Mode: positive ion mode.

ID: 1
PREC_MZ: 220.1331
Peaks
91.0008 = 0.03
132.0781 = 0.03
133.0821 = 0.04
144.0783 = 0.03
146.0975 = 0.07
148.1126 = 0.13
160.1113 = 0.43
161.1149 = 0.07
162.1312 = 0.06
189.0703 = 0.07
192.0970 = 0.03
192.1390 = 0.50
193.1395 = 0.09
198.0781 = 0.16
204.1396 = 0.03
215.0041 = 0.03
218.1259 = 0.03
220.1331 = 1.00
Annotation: Ion C13H18NO2+, likely [M+H]+ of C13H17NO2; structure open. Retention 269 s.

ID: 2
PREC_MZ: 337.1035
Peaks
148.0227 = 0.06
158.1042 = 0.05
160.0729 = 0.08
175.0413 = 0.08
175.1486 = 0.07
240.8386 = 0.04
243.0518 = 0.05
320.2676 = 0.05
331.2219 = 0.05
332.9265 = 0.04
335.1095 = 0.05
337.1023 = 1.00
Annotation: Ion formula probably C18H18NaO5+. Another ion of the same compound would help confirm this. Retention 272 s.

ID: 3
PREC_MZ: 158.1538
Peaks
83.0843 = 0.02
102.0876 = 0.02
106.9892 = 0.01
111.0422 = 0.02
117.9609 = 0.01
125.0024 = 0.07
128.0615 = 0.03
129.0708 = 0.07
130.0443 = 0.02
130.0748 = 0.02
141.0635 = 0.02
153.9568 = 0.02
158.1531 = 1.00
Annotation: Ion formula probably C9H20NO+. Retention 275 s.

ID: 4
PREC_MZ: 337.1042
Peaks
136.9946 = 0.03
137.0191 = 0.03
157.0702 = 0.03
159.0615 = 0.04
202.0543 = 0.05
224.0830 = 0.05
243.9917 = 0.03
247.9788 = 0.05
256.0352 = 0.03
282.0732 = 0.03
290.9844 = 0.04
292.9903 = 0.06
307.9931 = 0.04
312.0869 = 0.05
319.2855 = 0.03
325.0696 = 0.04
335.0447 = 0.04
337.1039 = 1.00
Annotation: Composition C18H18NaO5+; not identified further. Another ion of the same compound would help confirm this. Retention 286 s.

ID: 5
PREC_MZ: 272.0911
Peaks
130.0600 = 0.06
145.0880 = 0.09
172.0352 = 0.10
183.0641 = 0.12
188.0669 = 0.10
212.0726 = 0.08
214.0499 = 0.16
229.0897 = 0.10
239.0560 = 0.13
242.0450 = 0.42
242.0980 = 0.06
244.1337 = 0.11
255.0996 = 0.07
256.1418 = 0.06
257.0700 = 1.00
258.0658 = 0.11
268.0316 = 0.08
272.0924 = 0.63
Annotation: Composition C15H14NO4+; not identified further. This scan alone may not settle the call. Retention 280 s.

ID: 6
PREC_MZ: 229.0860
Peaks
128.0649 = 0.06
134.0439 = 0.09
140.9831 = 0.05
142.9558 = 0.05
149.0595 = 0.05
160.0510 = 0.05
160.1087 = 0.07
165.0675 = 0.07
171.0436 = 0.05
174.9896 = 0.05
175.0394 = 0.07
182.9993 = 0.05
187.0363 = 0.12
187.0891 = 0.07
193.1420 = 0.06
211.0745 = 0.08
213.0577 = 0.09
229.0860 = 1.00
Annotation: Ion formula probably C14H13O3+. Retention 270 s.

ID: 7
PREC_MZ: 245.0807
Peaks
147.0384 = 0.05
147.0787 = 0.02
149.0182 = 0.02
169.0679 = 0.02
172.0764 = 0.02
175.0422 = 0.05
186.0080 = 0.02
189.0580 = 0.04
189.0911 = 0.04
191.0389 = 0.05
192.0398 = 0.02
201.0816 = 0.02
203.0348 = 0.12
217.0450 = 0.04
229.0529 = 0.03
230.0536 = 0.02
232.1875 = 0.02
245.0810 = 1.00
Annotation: Composition C14H13O4+; not identified further. This scan alone may not settle the call. Retention 276 s.

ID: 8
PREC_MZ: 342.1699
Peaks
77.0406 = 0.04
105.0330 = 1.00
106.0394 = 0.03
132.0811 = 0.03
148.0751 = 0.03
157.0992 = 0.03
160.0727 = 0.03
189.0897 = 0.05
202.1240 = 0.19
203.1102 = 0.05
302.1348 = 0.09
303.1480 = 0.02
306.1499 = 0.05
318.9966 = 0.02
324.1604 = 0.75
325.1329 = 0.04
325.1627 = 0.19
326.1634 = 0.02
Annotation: Composition C20H24NO4+; not identified further. Another ion of the same compound would help confirm this. Retention 271 s.

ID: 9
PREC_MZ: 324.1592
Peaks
105.0331 = 1.00 "C7H5O+"
106.0363 = 0.10
160.0760 = 0.07 "C10H10NO+"
160.1109 = 0.02
185.0960 = 0.02
189.0916 = 0.03
192.1402 = 0.04
202.1221 = 0.20 "C13H16NO+"
203.1256 = 0.03
220.1318 = 0.08
248.1275 = 0.06 "C14H18NO3+"
280.1552 = 0.23
281.1593 = 0.03
306.1488 = 0.05 "C20H20NO2+"
324.1589 = 0.27 "C20H22NO3+ precursor"
Annotation: Ion formula probably C20H22NO3+. Retention 271 s.

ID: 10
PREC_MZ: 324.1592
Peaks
105.0332 = 1.00 "C7H5O+"
106.0368 = 0.07
148.1124 = 0.03
160.0749 = 0.06 "C10H10NO+"
160.1126 = 0.04
189.0919 = 0.02
192.1386 = 0.10 "C12H18NO+"
202.1229 = 0.18 "C13H16NO+"
220.1339 = 0.13
248.1272 = 0.07 "C14H18NO3+"
280.1536 = 0.38
281.1558 = 0.04
306.1472 = 0.03
324.1592 = 0.28 "C20H22NO3+ precursor"
Annotation: Ion formula probably C20H22NO3+. Retention 270 s.

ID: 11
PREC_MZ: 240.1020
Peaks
120.0480 = 0.06
121.0276 = 1.00 "C7H5O2+"
147.0436 = 0.06 "C9H7O2+"
149.1399 = 0.10
163.1109 = 0.05
180.1114 = 0.06
185.1359 = 0.09
215.9136 = 0.04
227.0526 = 0.05
240.1034 = 0.30 "C15H14NO2+ precursor"
Annotation: Ion formula probably C15H14NO2+. Retention 277 s.

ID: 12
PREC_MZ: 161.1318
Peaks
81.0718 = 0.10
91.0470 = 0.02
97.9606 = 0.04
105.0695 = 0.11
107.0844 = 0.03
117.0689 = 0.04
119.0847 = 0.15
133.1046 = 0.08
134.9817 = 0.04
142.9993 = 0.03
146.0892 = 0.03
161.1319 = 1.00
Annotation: Composition C12H17+; not identified further. This scan alone may not settle the call. Retention 272 s.

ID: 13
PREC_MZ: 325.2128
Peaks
105.0316 = 0.58
135.0018 = 0.10
146.0945 = 0.10
160.1131 = 0.29
189.0865 = 0.09 "C7H13N2O4+"
192.1389 = 0.85 "C12H18NO+"
204.0836 = 0.11
220.1329 = 0.73 "C13H18NO2+"
248.1253 = 0.22
248.1525 = 0.11 "C14H20N2O2+•"
252.0440 = 0.12
263.1644 = 0.09 "C16H23O3+"
280.1537 = 1.00 "C15H22NO4+"
281.1601 = 0.53
288.0849 = 0.09
289.2790 = 0.11
309.1323 = 0.09
323.0560 = 0.09
Annotation: Ion formula probably C17H29N2O4+. This scan alone may not settle the call. Retention 273 s.
Structure candidates for C17H25NO4 [M+NH4]+, most likely first: 0.18 COCC(=O)N(c1c(C)cccc1C)C(C)C(=O)OC(C)C | 0.82 not listed

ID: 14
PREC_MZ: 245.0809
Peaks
135.0447 = 0.01 "C8H7O2+"
147.0443 = 0.11 "C9H7O2+"
163.0404 = 0.02
175.0394 = 0.09 "C10H7O3+"
176.0373 = 0.01
184.0526 = 0.02
189.0571 = 0.01
189.0882 = 0.03
191.0352 = 0.08
192.0388 = 0.02
203.0327 = 0.09 "C11H7O4+"
203.0697 = 0.02 "C12H11O3+"
204.0339 = 0.02
216.0415 = 0.01
217.0580 = 0.01
217.0866 = 0.03
230.0635 = 0.01
245.0806 = 1.00 "C14H13O4+ precursor"
Annotation: Ion C14H13O4+, likely [M+H]+ of C14H12O4; structure open. Class: Coumarins and derivatives. This scan alone may not settle the call. Retention 275 s.

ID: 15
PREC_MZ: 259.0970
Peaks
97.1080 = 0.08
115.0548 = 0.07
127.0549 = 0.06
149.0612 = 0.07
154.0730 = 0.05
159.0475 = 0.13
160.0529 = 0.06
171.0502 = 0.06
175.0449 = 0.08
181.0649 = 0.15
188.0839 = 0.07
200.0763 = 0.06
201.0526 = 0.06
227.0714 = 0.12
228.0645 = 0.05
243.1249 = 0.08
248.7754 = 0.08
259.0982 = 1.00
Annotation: Mass differences fit CH4O to 227.0714, C5H8O4 to 127.0549. Retention 281 s.

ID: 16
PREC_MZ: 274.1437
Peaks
144.0769 = 0.04
151.0734 = 0.03
172.0313 = 0.03
174.0927 = 0.04
176.0714 = 0.08
177.0767 = 0.04
186.9227 = 0.03
218.9557 = 0.04
219.0300 = 0.03
223.0978 = 0.03
224.1047 = 0.11
226.0592 = 0.03
226.0880 = 0.20
242.1180 = 0.03
256.1325 = 1.00 "C16H18NO2+"
257.1353 = 0.22
259.0749 = 0.03
272.0874 = 0.08
Annotation: Ion C16H20NO3+, likely [M+H]+ of C16H19NO3; structure open. This scan alone may not settle the call. Retention 266 s.

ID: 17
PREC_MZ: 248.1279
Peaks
148.1116 = 0.22 "C10H14N+"
160.1120 = 0.87 "C11H14N+"
161.1139 = 0.06
162.1270 = 0.21 "C11H16N+"
163.1285 = 0.05
166.0845 = 0.08
178.9984 = 0.03
192.1095 = 0.06
192.1381 = 0.56 "C12H18NO+"
193.1415 = 0.03
203.0417 = 0.04
206.0744 = 0.04
219.9302 = 0.04
220.1333 = 1.00 "C13H18NO2+"
221.1377 = 0.15
232.0919 = 0.04
232.1380 = 0.05
248.1284 = 0.35 "C14H18NO3+ precursor"
Annotation: Composition C14H18NO3+; not identified further. Retention 269 s.
Structure candidates for C14H19NO4 [M+H-H2O]+, most likely first: 0.30 N-(2,6-Dimethylphenyl)-N-(methoxyacetyl) alanine, COCC(=O)N(c1c(C)cccc1C)C(C)C(=O)O | 0.70 not listed

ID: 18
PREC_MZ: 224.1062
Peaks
105.0327 = 1.00 "C7H5O+"
106.0299 = 0.03
195.8566 = 0.02
224.1075 = 0.46 "C15H14NO+ precursor"
Annotation: Composition C15H14NO+; not identified further. This scan alone may not settle the call. Retention 280 s.

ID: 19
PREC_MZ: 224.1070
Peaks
94.0715 = 0.08
95.0859 = 0.06
105.0337 = 1.00 "C7H5O+"
106.0381 = 0.21
116.9699 = 0.06
135.1070 = 0.04
141.9483 = 0.04
142.9785 = 0.05
149.0553 = 0.03
163.0214 = 0.07
203.0737 = 0.06
205.2003 = 0.05
206.1938 = 0.04
206.9976 = 0.03
207.0367 = 0.05
208.0343 = 0.03
210.0237 = 0.06
224.1078 = 0.96 "C15H14NO+ precursor"
Annotation: Composition C15H14NO+; not identified further. This scan alone may not settle the call. Retention 284 s.

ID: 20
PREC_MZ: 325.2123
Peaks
134.0969 = 0.03
146.0951 = 0.03
148.1100 = 0.04
160.1111 = 0.20 "C11H14N+"
161.1129 = 0.03
162.1249 = 0.03
165.1144 = 0.03
192.1377 = 0.60 "C12H18NO+"
193.1412 = 0.10
220.0928 = 0.03
220.1338 = 0.77 "C13H18NO2+"
221.1359 = 0.09
248.1278 = 0.24 "C14H18NO3+"
249.1314 = 0.03
280.1535 = 1.00 "C15H22NO4+"
281.1588 = 0.18
Annotation: Ion C17H29N2O4+, likely [M+NH4]+ of C17H25NO4; structure open. Retention 266 s.
Structure candidates for C17H25NO4 [M+NH4]+, most likely first: 0.34 COCC(=O)N(c1c(C)cccc1C)C(C)C(=O)OC(C)C | 0.66 not listed

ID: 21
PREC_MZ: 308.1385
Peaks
80.0503 = 0.04
116.0495 = 0.07 "C8H6N+"
134.0340 = 0.04
134.0600 = 1.00 "C8H8NO+"
157.0779 = 0.04
186.1939 = 0.07
196.0840 = 0.04
248.0572 = 0.07
251.0692 = 0.14 "C14H9N3O2+•"
256.9600 = 0.04
258.0811 = 0.05
266.0753 = 0.10
269.0857 = 0.05
275.0786 = 0.08
285.0481 = 0.08
304.0551 = 0.04
306.1610 = 0.04
308.1417 = 0.41 "C18H18N3O2+ precursor"
Annotation: Ion C18H18N3O2+, likely [M+H]+ of C18H17N3O2; structure open. This scan alone may not settle the call. Retention 283 s.
Structure candidates for C18H17N3O2 [M+H]+, most likely first: 0.31 Anitrazafen, COc1ccc(-c2nnc(C)nc2-c2ccc(OC)cc2)cc1 | 0.69 not listed

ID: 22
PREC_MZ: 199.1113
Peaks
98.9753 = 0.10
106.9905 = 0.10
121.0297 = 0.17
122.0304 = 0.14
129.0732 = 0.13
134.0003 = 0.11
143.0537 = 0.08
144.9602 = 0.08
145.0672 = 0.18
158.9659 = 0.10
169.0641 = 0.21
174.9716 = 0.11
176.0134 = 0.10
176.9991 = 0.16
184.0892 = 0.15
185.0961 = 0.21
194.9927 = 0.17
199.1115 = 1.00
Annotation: Ion formula probably C14H15O+. This scan alone may not settle the call. Retention 280 s.

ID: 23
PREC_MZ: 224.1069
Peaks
95.0499 = 0.02
105.0331 = 0.86 "C7H5O+"
106.0370 = 0.04
224.1071 = 1.00 "C15H14NO+ precursor"
Annotation: Composition C15H14NO+; not identified further. This scan alone may not settle the call. Retention 281 s.

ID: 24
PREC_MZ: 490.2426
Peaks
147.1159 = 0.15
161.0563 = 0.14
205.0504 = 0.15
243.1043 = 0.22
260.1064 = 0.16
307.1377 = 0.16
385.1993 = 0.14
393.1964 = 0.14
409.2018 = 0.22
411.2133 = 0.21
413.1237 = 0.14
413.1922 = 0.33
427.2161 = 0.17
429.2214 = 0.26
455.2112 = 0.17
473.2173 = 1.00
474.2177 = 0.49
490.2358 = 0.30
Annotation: Ion formula probably C26H36NO8+. Retention 280 s.

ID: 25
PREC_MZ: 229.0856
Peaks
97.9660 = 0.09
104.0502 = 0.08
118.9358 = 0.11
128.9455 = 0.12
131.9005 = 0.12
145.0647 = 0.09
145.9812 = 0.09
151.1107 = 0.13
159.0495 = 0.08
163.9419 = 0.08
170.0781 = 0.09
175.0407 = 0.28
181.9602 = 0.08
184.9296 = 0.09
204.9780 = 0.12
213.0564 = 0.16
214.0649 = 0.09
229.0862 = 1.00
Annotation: Composition C14H13O3+; not identified further. This scan alone may not settle the call. Retention 271 s.

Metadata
Species: Citrus sinensis
MS platform: maXis 4G
Preparation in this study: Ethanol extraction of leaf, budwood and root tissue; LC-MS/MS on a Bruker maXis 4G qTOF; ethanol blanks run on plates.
Extract: ethanol
Strain: Ruby Red scion
Genotype: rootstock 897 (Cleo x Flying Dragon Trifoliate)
Disease rating: 1
Material: Roots
Setting: orchard grove
Data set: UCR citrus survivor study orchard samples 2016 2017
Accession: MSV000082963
